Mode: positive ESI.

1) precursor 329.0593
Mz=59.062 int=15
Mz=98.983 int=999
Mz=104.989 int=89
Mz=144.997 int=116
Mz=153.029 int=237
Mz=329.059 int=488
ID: Losses from the precursor: C6H8O6 to 153.029. Candidate ion formulas, none certain: C10H18O10P+ (score 0.21, explains 95%). Elutes at 215 s.

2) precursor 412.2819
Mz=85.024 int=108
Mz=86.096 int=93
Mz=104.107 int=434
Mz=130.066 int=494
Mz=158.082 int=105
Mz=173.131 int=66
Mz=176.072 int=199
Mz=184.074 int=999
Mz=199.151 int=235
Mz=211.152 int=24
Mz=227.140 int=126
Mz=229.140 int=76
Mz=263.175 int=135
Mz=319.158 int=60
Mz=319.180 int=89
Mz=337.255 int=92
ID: Fragments with one fitting formula: 104.107 C5H14NO+, 86.096 C5H12N+. Possible markers: 104.107 (choline). Elutes at 221 s.

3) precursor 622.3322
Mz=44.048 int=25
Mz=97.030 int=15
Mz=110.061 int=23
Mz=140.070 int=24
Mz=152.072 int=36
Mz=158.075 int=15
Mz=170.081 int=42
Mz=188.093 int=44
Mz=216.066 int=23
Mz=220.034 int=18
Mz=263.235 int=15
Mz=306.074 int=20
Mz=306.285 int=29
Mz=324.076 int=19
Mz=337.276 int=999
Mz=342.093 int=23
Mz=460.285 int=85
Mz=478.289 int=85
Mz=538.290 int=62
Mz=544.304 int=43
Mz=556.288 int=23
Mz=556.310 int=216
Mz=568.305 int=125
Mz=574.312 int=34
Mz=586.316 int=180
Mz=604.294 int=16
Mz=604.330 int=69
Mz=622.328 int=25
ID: Losses from the precursor: 2 H2O to 586.316, 3 H2O to 568.305. Candidate ion formulas, none certain: C36H48NO8+ (score 0.11, explains 97%). Elutes at 220 s.

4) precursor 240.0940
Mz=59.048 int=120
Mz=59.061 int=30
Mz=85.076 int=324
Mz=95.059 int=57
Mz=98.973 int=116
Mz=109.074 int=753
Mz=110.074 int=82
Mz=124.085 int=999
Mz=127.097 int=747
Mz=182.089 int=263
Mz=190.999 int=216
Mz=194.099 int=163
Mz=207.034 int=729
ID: Fragments with one fitting formula: 85.076 C4H9N2+, 59.048 C3H7O+. Elutes at 219 s.

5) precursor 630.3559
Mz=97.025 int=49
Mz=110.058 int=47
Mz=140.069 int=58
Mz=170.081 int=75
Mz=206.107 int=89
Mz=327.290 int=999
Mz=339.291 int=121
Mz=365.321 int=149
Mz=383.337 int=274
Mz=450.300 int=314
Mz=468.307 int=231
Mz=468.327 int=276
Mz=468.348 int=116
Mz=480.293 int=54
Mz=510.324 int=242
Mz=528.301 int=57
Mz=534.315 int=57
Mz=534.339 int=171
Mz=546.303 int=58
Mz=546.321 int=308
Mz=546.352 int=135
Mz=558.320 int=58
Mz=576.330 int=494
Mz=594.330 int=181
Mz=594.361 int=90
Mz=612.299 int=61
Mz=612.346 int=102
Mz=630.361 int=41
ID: Losses from the precursor: H2O to 612.346, 3 H2O to 576.330, C6H10O5 to 468.307. Candidate ion formulas, none certain: C42H48NO4+ (score 0.31, explains 97%); C35H52NO9+ (score 0.27, explains 92%). Elutes at 219 s.

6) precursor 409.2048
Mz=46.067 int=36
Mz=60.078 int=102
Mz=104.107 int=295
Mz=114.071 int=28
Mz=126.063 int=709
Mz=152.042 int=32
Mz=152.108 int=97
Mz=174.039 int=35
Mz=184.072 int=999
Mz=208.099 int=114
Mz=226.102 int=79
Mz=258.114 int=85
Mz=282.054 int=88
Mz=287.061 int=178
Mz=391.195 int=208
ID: Losses from the precursor: H2O to 391.195. Fragments with one fitting formula: 104.107 C5H14NO+. Possible markers: 104.107 (choline). Candidate ion formulas, none certain: C17H30N4NaO6+ (score 0.09, explains 79%). Elutes at 217 s.

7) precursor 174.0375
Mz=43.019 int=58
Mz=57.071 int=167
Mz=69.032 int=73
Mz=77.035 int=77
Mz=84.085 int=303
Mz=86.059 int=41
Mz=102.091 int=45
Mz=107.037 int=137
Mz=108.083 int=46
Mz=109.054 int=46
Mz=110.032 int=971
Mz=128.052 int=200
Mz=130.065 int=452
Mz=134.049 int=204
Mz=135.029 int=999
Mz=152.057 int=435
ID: Ion formula C5H5N5NaO+; adduct and structure open. Another ion of the same compound would help confirm this. Elutes at 214 s.

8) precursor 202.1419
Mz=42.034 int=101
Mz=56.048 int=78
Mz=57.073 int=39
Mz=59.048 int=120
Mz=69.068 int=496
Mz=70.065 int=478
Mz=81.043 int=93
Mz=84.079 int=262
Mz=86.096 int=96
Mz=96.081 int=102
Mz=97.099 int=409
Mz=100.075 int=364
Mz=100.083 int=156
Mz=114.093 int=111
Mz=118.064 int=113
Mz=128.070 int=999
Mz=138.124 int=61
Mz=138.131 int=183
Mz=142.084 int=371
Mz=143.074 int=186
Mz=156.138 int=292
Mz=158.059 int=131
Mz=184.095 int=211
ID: Losses from the precursor: CH2O2 to 156.138. Candidate ion formulas, none certain: C10H20NO3+ (score 0.85, explains 75%). Top candidate: [M+H]+ of C10H19NO3. Under C10H20NO3+: fragment formulas: 156.138 C9H18NO+, 142.084 C7H12NO2+, 128.070 C6H10NO2+, 118.064 C8H8N+, 114.093 C6H12NO+, 100.075 C5H10NO+, 97.099 C7H13+, 96.081 C6H10N+, 86.096 C5H12N+, 84.079 C5H10N+, 70.065 C4H8N+, 69.068 C5H9+, 59.048 C3H7O+, 56.048 C3H6N+, 42.034 C2H4N+. Elutes at 220 s.

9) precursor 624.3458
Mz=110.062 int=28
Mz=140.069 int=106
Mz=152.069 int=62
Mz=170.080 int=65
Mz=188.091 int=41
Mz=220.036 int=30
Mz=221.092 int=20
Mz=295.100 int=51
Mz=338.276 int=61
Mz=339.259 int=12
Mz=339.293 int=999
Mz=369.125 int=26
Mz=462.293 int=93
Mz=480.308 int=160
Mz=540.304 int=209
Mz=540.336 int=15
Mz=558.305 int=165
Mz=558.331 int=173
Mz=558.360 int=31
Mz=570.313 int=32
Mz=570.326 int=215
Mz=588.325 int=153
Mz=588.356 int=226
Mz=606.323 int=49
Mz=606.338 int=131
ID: Losses from the precursor: H2O to 606.338, 2 H2O to 588.325. Candidate ion formulas, none certain: C36H50NO8+ (score 0.47, explains 96%). Elutes at 219 s.

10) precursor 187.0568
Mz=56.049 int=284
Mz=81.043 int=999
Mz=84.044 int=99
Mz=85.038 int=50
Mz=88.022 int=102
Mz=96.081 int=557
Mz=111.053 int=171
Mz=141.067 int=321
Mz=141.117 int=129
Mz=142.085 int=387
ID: Fragments with one fitting formula: 56.049 C3H6N+. Elutes at 220 s.

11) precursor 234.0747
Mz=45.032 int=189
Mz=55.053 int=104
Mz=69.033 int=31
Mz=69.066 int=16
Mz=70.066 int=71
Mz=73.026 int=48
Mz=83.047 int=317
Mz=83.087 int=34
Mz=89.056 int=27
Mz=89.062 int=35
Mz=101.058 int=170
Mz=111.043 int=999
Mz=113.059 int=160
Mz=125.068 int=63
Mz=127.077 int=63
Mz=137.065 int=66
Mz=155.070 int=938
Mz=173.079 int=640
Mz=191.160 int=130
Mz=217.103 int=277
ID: Tentative composition C12H12NO4+. Another ion of the same compound would help confirm this. Elutes at 216 s.

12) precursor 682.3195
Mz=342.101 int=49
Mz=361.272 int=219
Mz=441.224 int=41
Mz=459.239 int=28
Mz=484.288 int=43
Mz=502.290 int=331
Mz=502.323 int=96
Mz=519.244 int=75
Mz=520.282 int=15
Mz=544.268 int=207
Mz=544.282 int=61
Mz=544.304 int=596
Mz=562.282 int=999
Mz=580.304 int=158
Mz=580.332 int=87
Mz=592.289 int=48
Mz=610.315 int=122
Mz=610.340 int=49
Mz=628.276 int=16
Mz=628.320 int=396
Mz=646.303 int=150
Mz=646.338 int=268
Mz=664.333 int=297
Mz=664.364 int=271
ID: Losses from the precursor: 2 H2O to 646.303. Candidate ion formulas, none certain: C37H48NO11+ (score 0.12, explains 82%). Elutes at 218 s.

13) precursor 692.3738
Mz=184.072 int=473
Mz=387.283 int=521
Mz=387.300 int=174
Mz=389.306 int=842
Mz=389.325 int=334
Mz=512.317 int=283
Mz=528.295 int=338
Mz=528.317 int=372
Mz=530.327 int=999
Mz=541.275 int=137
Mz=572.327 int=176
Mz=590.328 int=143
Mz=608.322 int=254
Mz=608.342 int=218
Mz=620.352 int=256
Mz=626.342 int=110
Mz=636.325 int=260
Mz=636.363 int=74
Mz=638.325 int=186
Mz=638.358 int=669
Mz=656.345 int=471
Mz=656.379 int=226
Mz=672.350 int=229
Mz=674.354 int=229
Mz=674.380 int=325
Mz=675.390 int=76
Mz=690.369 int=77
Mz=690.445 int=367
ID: Losses from the precursor: C6H10O5 to 530.327, C6H12O6 to 512.317. Elutes at 215 s.

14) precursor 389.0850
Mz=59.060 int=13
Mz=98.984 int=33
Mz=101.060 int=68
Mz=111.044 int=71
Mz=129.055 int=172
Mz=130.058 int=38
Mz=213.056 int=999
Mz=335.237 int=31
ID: Losses from the precursor: C6H8O6 to 213.056. Candidate ion formulas, none certain: C17H17ClF3N2O3+ (score 0.19, explains 93%). Elutes at 215 s.

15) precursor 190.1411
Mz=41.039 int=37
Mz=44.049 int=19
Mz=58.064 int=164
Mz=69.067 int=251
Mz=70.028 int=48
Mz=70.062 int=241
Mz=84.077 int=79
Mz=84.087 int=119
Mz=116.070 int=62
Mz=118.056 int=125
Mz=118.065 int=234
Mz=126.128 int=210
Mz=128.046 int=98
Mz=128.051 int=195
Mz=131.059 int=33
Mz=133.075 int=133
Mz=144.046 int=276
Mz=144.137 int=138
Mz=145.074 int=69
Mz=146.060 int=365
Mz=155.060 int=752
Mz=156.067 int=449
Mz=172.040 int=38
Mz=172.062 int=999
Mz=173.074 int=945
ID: Losses from the precursor: CH2O2 to 144.137. Fragments with one fitting formula: 116.070 C5H10NO2+, 58.064 C3H8N+. Elutes at 217 s.

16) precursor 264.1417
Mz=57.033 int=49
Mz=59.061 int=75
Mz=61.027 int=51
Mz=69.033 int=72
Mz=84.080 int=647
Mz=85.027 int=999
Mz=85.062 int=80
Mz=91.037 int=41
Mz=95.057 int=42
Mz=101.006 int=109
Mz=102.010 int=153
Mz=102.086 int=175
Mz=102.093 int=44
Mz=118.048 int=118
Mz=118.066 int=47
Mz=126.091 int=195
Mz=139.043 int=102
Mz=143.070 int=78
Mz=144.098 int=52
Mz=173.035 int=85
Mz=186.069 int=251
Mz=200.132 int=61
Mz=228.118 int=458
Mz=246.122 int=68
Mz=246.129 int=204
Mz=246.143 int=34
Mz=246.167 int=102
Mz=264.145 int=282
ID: Losses from the precursor: C6H12O6 to 84.080. Fragments with one fitting formula: 118.048 C4H8NO3+, 84.080 C5H10N+, 61.027 C2H5O2+, 59.061 C2H7N2+. Possible markers: 84.080 (lysine or pipecolate immonium). Elutes at 221 s.

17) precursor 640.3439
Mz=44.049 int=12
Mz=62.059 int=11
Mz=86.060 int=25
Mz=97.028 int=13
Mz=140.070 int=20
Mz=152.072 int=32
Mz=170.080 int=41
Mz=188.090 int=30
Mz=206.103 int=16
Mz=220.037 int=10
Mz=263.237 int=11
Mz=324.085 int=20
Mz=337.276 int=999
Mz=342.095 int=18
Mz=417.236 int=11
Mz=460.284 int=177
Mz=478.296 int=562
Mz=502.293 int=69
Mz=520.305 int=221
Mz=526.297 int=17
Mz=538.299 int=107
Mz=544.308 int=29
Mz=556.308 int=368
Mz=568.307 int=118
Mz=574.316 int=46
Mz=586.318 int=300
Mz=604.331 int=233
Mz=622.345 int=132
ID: Losses from the precursor: 3 H2O to 586.318, C6H10O5 to 478.296, C6H12O6 to 460.284. Candidate ion formulas, none certain: C36H50NO9+ (score 0.26, explains 92%). Elutes at 221 s.

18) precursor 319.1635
Mz=60.080 int=50 id=C3H10N+
Mz=85.027 int=829 id=C4H5O2+
Mz=130.064 int=999 id=C9H8N+
Mz=144.104 int=57
Mz=166.040 int=20
Mz=176.070 int=220 id=C10H10NO2+
Mz=214.085 int=18
Mz=255.114 int=29
Mz=260.092 int=54 id=C14H14NO4+ (loss of C3H9N)
Mz=260.108 int=15
Mz=286.056 int=16
Mz=319.165 int=182 id=C17H23N2O4+ (precursor)
ID: Tentatively C[N+](C)(C)CC(CC(=O)[O-])OC(=O)Cc1c[nH]c2ccccc12 (C17H22N2O4, [M+H]+). Likely class: Indoles and derivatives. Elutes at 221 s.
Possible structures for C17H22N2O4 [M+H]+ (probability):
  C[N+](C)(C)CC(CC(=O)[O-])OC(=O)Cc1c[nH]c2ccccc12 0.63
  something else 0.37

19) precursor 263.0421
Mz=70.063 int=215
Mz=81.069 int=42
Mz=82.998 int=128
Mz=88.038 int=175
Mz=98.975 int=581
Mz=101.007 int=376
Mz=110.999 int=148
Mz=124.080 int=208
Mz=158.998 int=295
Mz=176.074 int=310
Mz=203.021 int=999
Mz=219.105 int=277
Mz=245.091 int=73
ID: Losses from the precursor: C2H4O2 to 203.021. Fragments with one fitting formula: 88.038 C3H6NO2+. Elutes at 220 s.

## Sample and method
Study design: Metabolites in vinegar were profiled by UPLC-QTOF-MS.
Preparation in this study: UPLC-QTOF-MS of vinegar, positive mode.
Sample: method: positive mode UPLC-QTOF; run type: pooled QC
Study: Analysis of metabolites in vinegar using UPLC-Qtof-MS
MassIVE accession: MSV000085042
